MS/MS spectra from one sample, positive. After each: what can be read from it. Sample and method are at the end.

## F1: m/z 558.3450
504.313 100 C29H46NO4S+ (loss of 3 H2O)
505.315 41
379.298 40
475.339 33 C29H47O5+ (loss of H5NO2S)
145.099 29
253.193 23 C19H25+
250.110 22 C10H20NO4S+
476.341 22
126.020 21 C5H4NO3+
241.192 18
255.209 18 C19H27+
457.329 18
159.117 17 C12H15+
227.181 17
380.299 17
213.163 15 C16H21+
171.114 13
199.144 10
Interpretation: [M+H]+ of C29H51NO7S; a weak lead is CC(CCCC(C)C1CCC2C3C(O)CC4CC(O)CCC4(C)C3CC(O)C12C)C(=O)NCCS(=O)(=O)O or something close to it. Class: Steroids and steroid derivatives. tR 296 s.
Structure candidates for C29H51NO7S [M+H]+, most likely first: CC(CCCC(C)C1CCC2C3C(O)CC4CC(O)CCC4(C)C3CC(O)C12C)C(=O)NCCS(=O)(=O)O 39% | other 61%

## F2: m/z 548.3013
148.003 100
512.275 62
513.277 21
399.321 21
228.027 17
417.327 13
173.982 12 C3H5NNaO4S+
514.288 9
149.002 9 C6H6NaOS+
530.296 8
149.997 8 C5H5NNaOS+
418.334 7 C26H44NO3+
241.187 7
381.325 7
253.193 6
256.054 6
531.292 6
255.213 5
Interpretation: Likely formula C28H47NO6S ([M+Na]+, ion C28H47NNaO6S+). Class: Steroids and steroid derivatives. tR 304 s.
Structure candidates for C28H47NO6S [M+Na]+, most likely first: CC(CCC=CC(=O)NCCS(=O)(=O)O)C1CCC2C3C(O)CC4CC(O)CCC4(C)C3CCC12C 40% | CC(C=CC(C)C1CCC2C3C(O)CC4CC(O)CCC4(C)C3CCC12C)C(=O)NCCS(=O)(=O)O (in silico) 6% | CCC1C(O)C2C3CCC(C(C)=CCC(=O)NCCS(=O)(=O)O)C3(C)CCC2C2(C)CCC(O)CC12 (in silico) 3% | other 51%

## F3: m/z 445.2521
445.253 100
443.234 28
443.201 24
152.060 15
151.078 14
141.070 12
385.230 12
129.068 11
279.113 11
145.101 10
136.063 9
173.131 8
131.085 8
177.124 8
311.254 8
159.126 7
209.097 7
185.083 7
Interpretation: Losses from the precursor: C2H4O2 to 385.230. Low-mass fragments fit 141.070 C11H9+. tR 299 s.

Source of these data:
Source given for the study: animalia
Acquired on: maXis
Preparation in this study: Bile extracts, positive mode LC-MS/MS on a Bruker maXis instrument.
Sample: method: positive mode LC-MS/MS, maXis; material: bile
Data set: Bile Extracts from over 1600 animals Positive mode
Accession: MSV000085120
